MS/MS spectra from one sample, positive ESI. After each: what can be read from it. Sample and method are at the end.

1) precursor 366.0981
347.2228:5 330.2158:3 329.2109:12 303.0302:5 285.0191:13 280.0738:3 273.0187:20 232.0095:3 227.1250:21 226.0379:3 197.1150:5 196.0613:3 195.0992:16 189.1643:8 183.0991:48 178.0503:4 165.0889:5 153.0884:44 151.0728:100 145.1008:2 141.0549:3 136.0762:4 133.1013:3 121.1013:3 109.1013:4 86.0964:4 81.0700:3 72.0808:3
Tentative formulas, best first: C15H21NNaO6S+ 0.14. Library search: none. Elutes at 1.2 min.

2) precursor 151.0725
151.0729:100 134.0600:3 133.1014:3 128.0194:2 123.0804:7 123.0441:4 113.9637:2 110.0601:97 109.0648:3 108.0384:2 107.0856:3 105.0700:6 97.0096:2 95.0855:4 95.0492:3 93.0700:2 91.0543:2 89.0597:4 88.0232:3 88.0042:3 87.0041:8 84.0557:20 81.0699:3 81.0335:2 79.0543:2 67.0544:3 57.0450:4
Low-mass fragments fit 110.0601 C6H8NO+, 84.0557 C3H6N3+. Formula: undetermined. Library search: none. Elutes at 1.2 min.

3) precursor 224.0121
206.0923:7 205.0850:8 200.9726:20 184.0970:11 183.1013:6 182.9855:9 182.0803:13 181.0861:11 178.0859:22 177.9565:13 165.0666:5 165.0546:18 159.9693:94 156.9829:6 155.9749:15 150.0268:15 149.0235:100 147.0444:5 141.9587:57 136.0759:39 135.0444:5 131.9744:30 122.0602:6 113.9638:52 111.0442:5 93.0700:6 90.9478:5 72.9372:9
Probably not a sample metabolite as such: iron adduct ion, FeC7H10N3O2+. Elutes at 1.1 min.

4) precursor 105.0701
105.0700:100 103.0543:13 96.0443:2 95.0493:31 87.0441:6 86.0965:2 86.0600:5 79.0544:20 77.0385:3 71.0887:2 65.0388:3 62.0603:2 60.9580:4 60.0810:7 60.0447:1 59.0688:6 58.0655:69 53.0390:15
Composition C8H9+; not identified further. Possibly formed in the source. Elutes at 1.1 min.

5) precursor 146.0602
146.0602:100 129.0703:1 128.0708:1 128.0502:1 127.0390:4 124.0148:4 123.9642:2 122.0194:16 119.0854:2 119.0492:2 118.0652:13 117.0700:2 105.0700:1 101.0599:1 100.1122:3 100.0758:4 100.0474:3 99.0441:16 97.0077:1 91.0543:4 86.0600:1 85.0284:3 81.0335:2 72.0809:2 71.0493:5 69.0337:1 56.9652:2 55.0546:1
Tentative composition C9H8NO+. Elutes at 1.1 min.

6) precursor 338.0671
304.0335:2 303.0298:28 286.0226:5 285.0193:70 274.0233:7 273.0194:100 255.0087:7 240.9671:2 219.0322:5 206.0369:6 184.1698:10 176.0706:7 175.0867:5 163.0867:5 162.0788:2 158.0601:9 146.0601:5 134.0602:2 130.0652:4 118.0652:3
C12H18Cl2N3O4+; most likely C12H14Cl2N2O4 as [M+NH4]+. No structure assigned. Elutes at 1.2 min.
Peak assignments: 146.0601 C9H8NO+; 158.0601 C10H8NO+; 163.0867 C9H11N2O+; 175.0867 C10H11N2O+; 176.0706 C10H10NO2+; 206.0369 C11H9ClNO+; 219.0322 C11H8ClN2O+; 255.0087 C11H9Cl2N2O+ loss of CH9NO3; 273.0194 C11H11Cl2N2O2+ loss of CH7NO2; 285.0193 C12H11Cl2N2O2+ loss of 2 H2O + NH3; 303.0298 C12H13Cl2N2O3+ loss of H2O + NH3
Ranked candidates for C12H14Cl2N2O4 [M+NH4]+: NC(=O)c1ccc(C(O)C(CO)NC(=O)C(Cl)Cl)cc1 (0.18); O=CNc1ccc(C(O)C(CO)NC(=O)C(Cl)Cl)cc1 (in silico) (0.12); not listed (0.70)

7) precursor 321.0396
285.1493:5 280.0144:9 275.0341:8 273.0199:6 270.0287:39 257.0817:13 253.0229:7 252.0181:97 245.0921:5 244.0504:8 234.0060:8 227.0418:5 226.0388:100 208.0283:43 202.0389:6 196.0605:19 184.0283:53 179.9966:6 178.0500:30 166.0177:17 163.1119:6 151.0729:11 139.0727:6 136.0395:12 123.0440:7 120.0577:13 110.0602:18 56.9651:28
Likely metal adduct ion. Elutes at 1.3 min.

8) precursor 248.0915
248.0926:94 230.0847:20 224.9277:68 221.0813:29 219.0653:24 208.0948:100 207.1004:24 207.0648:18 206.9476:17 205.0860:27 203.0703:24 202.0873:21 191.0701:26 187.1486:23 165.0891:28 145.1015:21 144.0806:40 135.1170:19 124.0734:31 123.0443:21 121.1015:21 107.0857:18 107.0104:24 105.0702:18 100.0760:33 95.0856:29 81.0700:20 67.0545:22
Composition C13H14NO4+; not identified further. A better scan would help confirm this. Elutes at 1.1 min.
Peak assignments: 67.0545 C5H7+; 81.0700 C6H9+; 95.0856 C7H11+; 100.0760 C5H10NO+; 105.0702 C8H9+; 107.0857 C8H11+; 123.0443 C7H7O2+; 144.0806 C10H10N+; 145.1015 C11H13+; 191.0701 C11H11O3+ loss of C2H3NO; 202.0873 C12H12NO2+ loss of CH2O2; 203.0703 C12H11O3+ loss of CH3NO; 205.0860 C12H13O3+ loss of HNCO; 207.0648 C11H11O4+ loss of C2H3N; 219.0653 C12H11O4+ loss of CH3N; 221.0813 C12H13O4+ loss of HCN; 248.0926 precursor

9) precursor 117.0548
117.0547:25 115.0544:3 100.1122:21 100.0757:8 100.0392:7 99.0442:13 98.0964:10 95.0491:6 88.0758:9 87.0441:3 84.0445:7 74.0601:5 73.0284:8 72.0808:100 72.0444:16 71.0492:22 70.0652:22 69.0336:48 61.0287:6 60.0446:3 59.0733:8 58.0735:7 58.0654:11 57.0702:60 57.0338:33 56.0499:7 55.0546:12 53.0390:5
Losses from the precursor: H2O to 99.0442, CH2O2 to 71.0492, C2H4O2 to 57.0338. Low-mass fragments fit 99.0442 C5H7O2+, 73.0284 C3H5O2+, 72.0444 C3H6NO+, 71.0492 C4H7O+, 69.0336 C4H5O+, 61.0287 C2H5O2+, 57.0702 C4H9+, 57.0338 C3H5O+, 56.0499 C3H6N+, 55.0546 C4H7+. Formula: undetermined. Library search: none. Elutes at 1.2 min.

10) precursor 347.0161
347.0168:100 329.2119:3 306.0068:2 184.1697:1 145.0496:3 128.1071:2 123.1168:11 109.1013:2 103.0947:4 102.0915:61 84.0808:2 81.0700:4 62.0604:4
Low-mass fragments fit 145.0496 C6H9O4+, 123.1168 C9H15+, 102.0915 C5H12NO+, 81.0700 C6H9+, 62.0604 C2H8NO+. Formula: undetermined. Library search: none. Elutes at 1.1 min.

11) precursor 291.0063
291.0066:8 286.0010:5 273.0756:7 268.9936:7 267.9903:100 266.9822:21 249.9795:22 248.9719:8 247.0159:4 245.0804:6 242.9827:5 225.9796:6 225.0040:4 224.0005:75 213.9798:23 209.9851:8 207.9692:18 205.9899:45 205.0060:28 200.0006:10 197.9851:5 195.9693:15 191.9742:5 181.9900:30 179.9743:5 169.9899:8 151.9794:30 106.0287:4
Probably not a sample metabolite as such: iron adduct ion, FeC11H11N2O4+. Elutes at 1.2 min.

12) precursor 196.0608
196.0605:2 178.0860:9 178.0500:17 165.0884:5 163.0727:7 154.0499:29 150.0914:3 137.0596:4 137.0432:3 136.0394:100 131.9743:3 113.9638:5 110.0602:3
[M+H]+ of C9H9NO4; a weak lead is N-Acetyl Mesalazine, CC(=O)Nc1ccc(O)c(C(=O)O)c1 or something close to it. Elutes at 1.1 min.
Peak assignments: 136.0394 C7H6NO2+ loss of C2H4O2; 154.0499 C7H8NO3+ loss of C2H2O; 178.0500 C9H8NO3+ loss of H2O; 196.0605 precursor
Ranked candidates for C9H9NO4 [M+H]+: 4-acetamidosalicylic acid, CC(=O)Nc1ccc(C(=O)O)c(O)c1 (0.09); N-Acetyl Mesalazine, CC(=O)Nc1ccc(O)c(C(=O)O)c1 (0.07); 3-Acetamido-4-hydroxybenzoic acid, CC(=O)Nc1cc(C(=O)O)ccc1O (0.03); not listed (0.81)

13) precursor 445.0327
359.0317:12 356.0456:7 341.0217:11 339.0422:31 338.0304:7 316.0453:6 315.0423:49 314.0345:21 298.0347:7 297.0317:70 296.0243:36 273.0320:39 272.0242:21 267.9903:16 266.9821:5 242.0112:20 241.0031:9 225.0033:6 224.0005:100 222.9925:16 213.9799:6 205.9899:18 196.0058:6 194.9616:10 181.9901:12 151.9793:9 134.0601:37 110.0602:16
Losses from the precursor: C3H2O3 to 359.0317. Low-mass fragments fit 110.0602 C6H8NO+. Formula: undetermined. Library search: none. Elutes at 1.2 min.

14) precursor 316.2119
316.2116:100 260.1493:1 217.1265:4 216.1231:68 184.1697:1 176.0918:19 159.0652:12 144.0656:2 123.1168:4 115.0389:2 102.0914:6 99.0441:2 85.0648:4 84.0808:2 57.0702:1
Tentatively COC(=O)CCC(=O)OCCN1C(C)(C)CC(O)CC1(C)C (C16H29NO5, [M+H]+). Elutes at 1.2 min.
Peak assignments: 85.0648 C5H9O+; 102.0914 C5H12NO+; 123.1168 C9H15+; 159.0652 C7H11O4+; 176.0918 C7H14NO4+; 216.1231 C10H18NO4+; 316.2116 precursor
Ranked candidates for C16H29NO5 [M+H]+: COC(=O)CCC(=O)OCCN1C(C)(C)CC(O)CC1(C)C (0.66); C=C(CC(=O)OC)OOCCN1C(C)(C)CC(O)CC1(C)C (0.06); COC(=O)CCC(=O)OCCN1C(C)(C)CCC(O)C1(C)C (0.03); not listed (0.25)

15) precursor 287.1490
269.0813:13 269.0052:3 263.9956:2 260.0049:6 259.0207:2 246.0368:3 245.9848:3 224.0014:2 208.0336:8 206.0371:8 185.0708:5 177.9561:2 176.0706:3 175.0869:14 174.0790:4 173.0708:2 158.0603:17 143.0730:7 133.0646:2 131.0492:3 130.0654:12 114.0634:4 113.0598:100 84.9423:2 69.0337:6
Tentatively C=C(C)C(=O)OCCOCCOCCOC(=O)C(=C)C (C14H22O6, [M+H]+). Elutes at 1.1 min.
Peak assignments: 69.0337 C4H5O+; 113.0598 C6H9O2+
Ranked candidates for C14H22O6 [M+H]+: C=C(C)C(=O)OCCOCCOCCOC(=O)C(=C)C (0.69); not listed (0.31)

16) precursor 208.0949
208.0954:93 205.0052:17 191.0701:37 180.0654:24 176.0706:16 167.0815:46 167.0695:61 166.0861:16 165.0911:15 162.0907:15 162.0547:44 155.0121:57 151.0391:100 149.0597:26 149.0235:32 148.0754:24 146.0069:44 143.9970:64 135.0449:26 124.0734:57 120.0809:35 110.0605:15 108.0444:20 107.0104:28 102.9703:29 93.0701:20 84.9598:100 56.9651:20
Composition C9H15NNaO3+; not identified further. This ion alone may not settle the call. Elutes at 1.3 min.

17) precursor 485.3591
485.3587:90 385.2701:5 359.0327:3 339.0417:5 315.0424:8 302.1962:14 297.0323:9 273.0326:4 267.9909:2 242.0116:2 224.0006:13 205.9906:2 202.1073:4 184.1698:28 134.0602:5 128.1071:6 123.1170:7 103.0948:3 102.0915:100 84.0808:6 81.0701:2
Tentatively CC1(C)CC(OC(=O)CCC(=O)OC2CC(C)(C)N(CCO)C(C)(C)C2)CC(C)(C)N1CCO (C26H48N2O6, [M+H]+). Elutes at 1.3 min.
Peak assignments: 84.0808 C5H10N+; 102.0915 C5H12NO+; 123.1170 C9H15+; 128.1071 C7H14NO+; 134.0602 C8H8NO+; 184.1698 C11H22NO+; 202.1073 C9H16NO4+; 302.1962 C15H28NO5+; 385.2701 C20H37N2O5+; 485.3587 precursor
Ranked candidates for C26H48N2O6 [M+H]+: CC1(C)CC(OC(=O)CCC(=O)OC2CC(C)(C)N(CCO)C(C)(C)C2)CC(C)(C)N1CCO (0.69); CCON1C(C)(C)CC(OC(=O)CCC(=O)OC2CC(C)(C)N(OCC)C(C)(C)C2)CC1(C)C (0.04); not listed (0.27)

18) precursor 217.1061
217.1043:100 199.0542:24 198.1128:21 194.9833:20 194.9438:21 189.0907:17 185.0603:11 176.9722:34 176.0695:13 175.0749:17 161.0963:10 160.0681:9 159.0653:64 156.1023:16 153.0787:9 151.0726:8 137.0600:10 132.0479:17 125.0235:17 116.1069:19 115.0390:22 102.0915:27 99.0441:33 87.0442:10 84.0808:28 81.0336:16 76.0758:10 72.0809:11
Low-mass fragments fit 159.0653 C7H11O4+, 156.1023 C8H14NO2+, 115.0390 C5H7O3+, 99.0441 C5H7O2+, 87.0442 C4H7O2+, 84.0808 C5H10N+, 81.0336 C5H5O+, 76.0758 C3H10NO+, 72.0809 C4H10N+. Commonly read as 84.0808 (lysine or pipecolate immonium), though other structures fit. Formula: undetermined. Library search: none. Elutes at 1.1 min.

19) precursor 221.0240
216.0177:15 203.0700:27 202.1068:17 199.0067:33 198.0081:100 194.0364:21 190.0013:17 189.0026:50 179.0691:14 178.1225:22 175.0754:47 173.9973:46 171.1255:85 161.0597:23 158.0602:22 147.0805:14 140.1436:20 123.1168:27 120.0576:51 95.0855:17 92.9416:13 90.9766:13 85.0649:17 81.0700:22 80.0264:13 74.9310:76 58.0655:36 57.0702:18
Probably not a sample metabolite as such: calcium adduct ion, CaC5H12N3O2Cl+. Elutes at 1.1 min.

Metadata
Organism or sample type: Alternaria
Acquired on: Q Exactive
This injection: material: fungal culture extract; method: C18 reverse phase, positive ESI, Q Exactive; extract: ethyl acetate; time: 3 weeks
Data set: Chemical and Genetic Fungal Diversity
